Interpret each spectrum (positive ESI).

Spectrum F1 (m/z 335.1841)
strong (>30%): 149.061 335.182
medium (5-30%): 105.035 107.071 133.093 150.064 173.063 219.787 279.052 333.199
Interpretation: Best ion formula, uncertain: C17H28NaO5+. This ion alone may not settle the call. Much of the strong signal is not assigned to this ion. Observed at 3.8 min.

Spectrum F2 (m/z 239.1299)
strong (>30%): 105.034 [C7H5O+] 163.075 [C10H11O2+]
medium (5-30%): 101.062 106.037 123.041 164.078 227.099
weak (<5%): 135.867 215.020 225.054
Interpretation: Best ion formula, uncertain: C13H19O4+. This scan alone may not settle the call. Confidence 0.69. Observed at 3.9 min.
Possible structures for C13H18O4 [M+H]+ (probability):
1-(2-hydroxypropoxy)propan-2-yl benzoate, CC(O)COCC(C)OC(=O)c1ccccc1 0.12
1-(1-hydroxypropan-2-yloxy)propan-2-yl benzoate, CC(CO)OCC(C)OC(=O)c1ccccc1 0.06
2-(2-hydroxypropoxy)propyl benzoate, CC(O)COC(C)COC(=O)c1ccccc1 0.05
3-(3-hydroxypropoxy)propyl benzoate, O=C(OCCCOCCCO)c1ccccc1 0.04
2-(1-hydroxypropan-2-yloxy)propyl benzoate, CC(CO)OC(C)COC(=O)c1ccccc1 0.03
other 0.70

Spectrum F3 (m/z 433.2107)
strong (>30%): 433.205 [C20H33O10+ (precursor)]
medium (5-30%): 113.059 [C6H9O2+] 155.070 [C8H11O3+] 217.106 [C10H17O5+] 389.180 [C18H29O9+]
weak (<5%): 111.045 [C6H7O2+] 127.072 157.087 [C8H13O3+] 231.123 [C11H19O5+] 431.185
Interpretation: Best ion formula, uncertain: C20H33O10+. This scan alone may not settle the call. Confidence 0.53. Observed at 4.0 min.

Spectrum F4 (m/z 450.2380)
strong (>30%): 433.206 [C20H33O10+]
medium (5-30%): 111.042 [C6H7O2+] 155.070 [C8H11O3+] 434.208 435.212 450.233 [C20H36NO10+ (precursor)]
weak (<5%): 113.060 173.079
Interpretation: Tentatively 1,4,7,14,17,20-hexaoxacyclohexacosane-8,13,21,26-tetrone, O=C1CCCCC(=O)OCCOCCOC(=O)CCCCC(=O)OCCOCCO1 (C20H32O10, [M+NH4]+). Confidence 0.69. Observed at 4.0 min.
Possible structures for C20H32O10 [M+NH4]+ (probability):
1,4,7,14,17,20-hexaoxacyclohexacosane-8,13,21,26-tetrone, O=C1CCCCC(=O)OCCOCCOC(=O)CCCCC(=O)OCCOCCO1 0.69
other 0.31

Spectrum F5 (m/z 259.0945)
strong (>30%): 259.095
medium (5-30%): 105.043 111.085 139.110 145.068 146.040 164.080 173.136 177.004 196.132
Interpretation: Best ion formula, uncertain: C13H16NaO4+. This ion alone may not settle the call. Much of the strong signal is not assigned to this ion. Observed at 4.1 min.

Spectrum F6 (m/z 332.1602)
strong (>30%): 105.034 [C7H5O+] 149.060 [C9H9O2+]
medium (5-30%): 129.052 150.063 230.126 232.064 257.248 269.147 277.212 299.204
Interpretation: Best ion formula, uncertain: C16H27ClNO4+. The call may need more than this one scan. Confidence 0.69. Observed at 4.3 min.
Possible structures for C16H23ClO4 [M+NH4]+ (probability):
O=C(OCCOCCOCCCCCCl)c1ccccc1 (in silico) 0.14
other 0.86

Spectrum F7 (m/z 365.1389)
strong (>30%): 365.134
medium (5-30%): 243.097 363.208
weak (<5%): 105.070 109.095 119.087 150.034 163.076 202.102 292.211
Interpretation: Best ion formula, uncertain: C20H22NaO5+. This ion alone may not settle the call. Observed at 4.3 min.

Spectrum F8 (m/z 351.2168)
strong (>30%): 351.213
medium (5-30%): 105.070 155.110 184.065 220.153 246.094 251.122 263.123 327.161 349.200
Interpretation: Best ion formula, uncertain: C18H32NaO5+. This ion alone may not settle the call. Observed at 4.3 min.

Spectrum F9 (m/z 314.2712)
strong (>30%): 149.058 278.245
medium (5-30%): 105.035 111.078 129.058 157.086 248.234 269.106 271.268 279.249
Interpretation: Best ion formula, uncertain: C18H36NO3+. This scan alone may not settle the call. Observed at 4.4 min.

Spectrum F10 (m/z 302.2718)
strong (>30%): 266.248 [C17H32NO+]
medium (5-30%): 183.173 [C12H23O+] 236.238 [C16H30N+] 254.245 [C16H32NO+] 264.229 267.249 284.256 [C17H34NO2+]
weak (<5%): 219.086 237.220 [C16H29O+] 237.238
Interpretation: Tentatively the lipid SPB 17:1;O3 (C17H35NO3, [M+H]+). Confidence 0.64. Observed at 4.4 min.

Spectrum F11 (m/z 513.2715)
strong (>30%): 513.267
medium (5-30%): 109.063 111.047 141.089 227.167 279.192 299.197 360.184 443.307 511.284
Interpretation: Best ion formula, uncertain: C24H42NaO10+. This ion alone may not settle the call. Observed at 4.6 min.

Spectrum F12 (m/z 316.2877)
strong (>30%): 149.058 280.264 [C18H34NO+] 281.267
medium (5-30%): 105.033 109.104 150.065 250.251 [C17H32N+] 263.232 298.272 [C18H36NO2+] 316.284 [C18H38NO3+ (precursor)]
Interpretation: Best ion formula, uncertain: C18H38NO3+. Confidence 0.54. Observed at 4.7 min.

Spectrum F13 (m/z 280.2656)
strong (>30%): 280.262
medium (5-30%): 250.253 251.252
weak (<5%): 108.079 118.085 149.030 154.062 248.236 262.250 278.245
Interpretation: Best ion formula, uncertain: C18H34NO+. Observed at 4.7 min.

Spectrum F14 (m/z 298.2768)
strong (>30%): 280.264 [C18H34NO+]
medium (5-30%): 117.089 [C6H13O2+] 163.152 197.188 [C13H25O+] 232.928 239.237 [C16H31O+] 250.253 [C17H32N+] 257.247 [C16H33O2+] 281.268 298.274 [C18H36NO2+ (precursor)]
Interpretation: Best ion formula, uncertain: C18H36NO2+. Confidence 0.78. Observed at 4.7 min.

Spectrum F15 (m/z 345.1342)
strong (>30%): 105.034 [C7H5O+] 163.075 [C10H11O2+]
medium (5-30%): 109.101 [C8H13+] 121.099 [C9H13+] 127.112 [C8H15O+] 155.115 164.081 208.148 309.168 323.167
Interpretation: Best ion formula, uncertain: C19H21O6+. This scan alone may not settle the call. Confidence 0.78. Observed at 4.7 min.

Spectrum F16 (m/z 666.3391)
strong (>30%): 155.070 [C8H11O3+] 649.308 [C30H49O15+] 650.312 666.334 [C30H52NO15+ (precursor)]
medium (5-30%): 111.043 [C6H7O2+] 114.064 127.076 [C7H11O2+] 173.079 [C8H13O4+] 217.105 [C10H17O5+] 651.312
Interpretation: Ion C30H52NO15+, likely [M+NH4]+ of C30H48O15; structure open. This scan alone may not settle the call. Confidence 0.71. Observed at 4.8 min.
Possible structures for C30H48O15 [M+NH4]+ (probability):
O=C1CCCCC(=O)OCCOCCOC(=O)CCCCC(=O)OCCOCCOC(=O)CCCCC(=O)OCCOCCO1 (in silico) 0.15
other 0.85

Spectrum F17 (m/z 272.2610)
strong (>30%): 254.247 [C16H32NO+]
medium (5-30%): 133.100 [C10H13+] 183.089 186.197 196.932 224.237 [C15H30N+] 236.237 [C16H30N+] 237.228 255.252 269.137
Interpretation: Best ion formula, uncertain: C16H34NO2+. Confidence 0.79. Observed at 4.8 min.

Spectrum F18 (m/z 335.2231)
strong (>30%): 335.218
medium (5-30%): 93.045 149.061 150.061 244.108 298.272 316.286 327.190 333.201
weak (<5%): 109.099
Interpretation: Best ion formula, uncertain: C20H31O4+. This scan alone may not settle the call. Observed at 4.8 min.

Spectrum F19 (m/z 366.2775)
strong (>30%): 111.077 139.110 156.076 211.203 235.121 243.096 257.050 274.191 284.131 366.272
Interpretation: The ion is C20H36N3O3+. This scan alone may not settle the call. Observed at 4.9 min.

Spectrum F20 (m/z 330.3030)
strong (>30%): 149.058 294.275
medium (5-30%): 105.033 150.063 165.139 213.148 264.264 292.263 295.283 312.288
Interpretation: Best ion formula, uncertain: C19H40NO3+. This scan alone may not settle the call. Observed at 4.9 min.

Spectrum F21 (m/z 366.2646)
strong (>30%): 348.253 [C21H34NO3+] 366.264 [C21H36NO4+ (precursor)]
medium (5-30%): 96.085 149.134 150.095 194.110 203.178 [C15H23+] 211.110 243.248 349.254
Interpretation: Best ion formula, uncertain: C21H36NO4+. Confidence 0.57. Observed at 5.0 min.

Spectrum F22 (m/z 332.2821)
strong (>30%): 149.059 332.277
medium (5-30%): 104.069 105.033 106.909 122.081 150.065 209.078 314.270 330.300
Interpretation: Best ion formula, uncertain: C18H38NO4+. This scan alone may not settle the call. Observed at 5.1 min.

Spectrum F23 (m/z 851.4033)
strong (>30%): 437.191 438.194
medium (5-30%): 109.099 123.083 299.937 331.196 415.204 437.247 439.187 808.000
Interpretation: Best ion formula, uncertain: C48H60NaO12+. This scan alone may not settle the call. Confidence 0.76. Observed at 5.2 min.
Possible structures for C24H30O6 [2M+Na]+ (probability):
Eplerenone, COC(=O)C1CC2=CC(=O)CCC2(C)C23OC2CC2(C)C(CCC24CCC(=O)O4)C13 0.30
other 0.70

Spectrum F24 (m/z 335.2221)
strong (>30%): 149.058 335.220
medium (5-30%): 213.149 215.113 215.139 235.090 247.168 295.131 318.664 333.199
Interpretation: Best ion formula, uncertain: C20H31O4+. This scan alone may not settle the call. Observed at 5.2 min.

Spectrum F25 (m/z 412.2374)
strong (>30%): 177.090 [C11H13O2+]
medium (5-30%): 105.034 [C7H5O+] 119.086 [C9H11+] 123.046 178.092 195.103 201.115 273.171 377.191 [C21H29O6+] 395.204 [C21H31O7+]
Interpretation: Ion C21H34NO7+, likely [M+NH4]+ of C21H30O7; structure open. Confidence 0.84. Observed at 5.2 min.

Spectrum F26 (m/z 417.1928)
strong (>30%): 119.086 [C9H11+] 417.189 [C23H29O7+ (precursor)]
medium (5-30%): 120.089
weak (<5%): 91.054 [C7H7+] 117.068 [C9H9+] 133.061 135.079 [C9H11O+] 136.083 281.135 [C15H21O5+] 415.221
Interpretation: Best ion formula, uncertain: C23H29O7+. Confidence 0.69. Observed at 5.3 min.

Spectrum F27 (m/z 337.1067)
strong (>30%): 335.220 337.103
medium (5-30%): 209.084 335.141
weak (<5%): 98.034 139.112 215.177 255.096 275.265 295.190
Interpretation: Best ion formula, uncertain: C18H18NaO5+. This ion alone may not settle the call. Observed at 5.3 min.

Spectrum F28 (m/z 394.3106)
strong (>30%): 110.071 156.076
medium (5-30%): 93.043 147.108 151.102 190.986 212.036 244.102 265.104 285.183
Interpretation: [M+H]+ of C22H39N3O3; a weak lead is C16:0 N-Acyl Histidine, CCCCCCCCCCCCCCCC(=O)NC(Cc1cnc[nH]1)C(=O)O or something close to it. Observed at 5.4 min.

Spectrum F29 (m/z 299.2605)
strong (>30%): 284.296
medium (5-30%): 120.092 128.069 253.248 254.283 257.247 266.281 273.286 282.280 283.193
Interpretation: Best ion formula, uncertain: C18H35O3+. This scan alone may not settle the call. Much of the strong signal is not assigned to this ion. Observed at 5.4 min.

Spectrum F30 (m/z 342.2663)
strong (>30%): 105.033 [C7H5O+] 163.075 [C10H11O2+]
medium (5-30%): 106.046 154.935 163.128 193.155 219.218 237.219 [C16H29O+] 322.306 323.113
Interpretation: Best ion formula, uncertain: C19H36NO4+. This scan alone may not settle the call. Confidence 0.79. Observed at 5.5 min.

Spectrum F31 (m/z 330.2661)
strong (>30%): 105.034 [C7H5O+] 149.060 [C9H9O2+]
medium (5-30%): 106.034 106.050 [C3H8NO3+] 138.028 163.083 223.062 295.227 [C18H31O3+] 303.144 330.267
Interpretation: Best ion formula, uncertain: C18H36NO4+. This scan alone may not settle the call. Confidence 0.76. Observed at 5.5 min.

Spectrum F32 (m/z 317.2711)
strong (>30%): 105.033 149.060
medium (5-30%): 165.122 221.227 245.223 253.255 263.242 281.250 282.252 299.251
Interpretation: Best ion formula, uncertain: C18H37O4+. This scan alone may not settle the call. Observed at 5.6 min.

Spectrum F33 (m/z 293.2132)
strong (>30%): 151.112 [C10H15O+] 293.210 [C18H29O3+ (precursor)]
medium (5-30%): 95.048 [C6H7O+] 95.084 [C7H11+] 133.100 [C10H13+] 159.114 210.123 223.133 [C13H19O3+] 275.198 [C18H27O2+] 291.186
Interpretation: Best ion formula, uncertain: C18H29O3+. Confidence 0.57. Observed at 5.6 min.
Possible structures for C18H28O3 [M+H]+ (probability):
Mueggelone, CCC=CCC1OC1C=CC1CCCCCCCC(=O)O1 0.10
other 0.90

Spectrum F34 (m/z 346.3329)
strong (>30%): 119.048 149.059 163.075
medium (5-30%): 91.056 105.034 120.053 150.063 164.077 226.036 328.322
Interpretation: Best ion formula, uncertain: C20H44NO3+. This scan alone may not settle the call. Observed at 5.7 min.

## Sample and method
Organism or sample type: Homo sapiens
Mass spectrometer: maXis
Sample: material: skin swab
Study: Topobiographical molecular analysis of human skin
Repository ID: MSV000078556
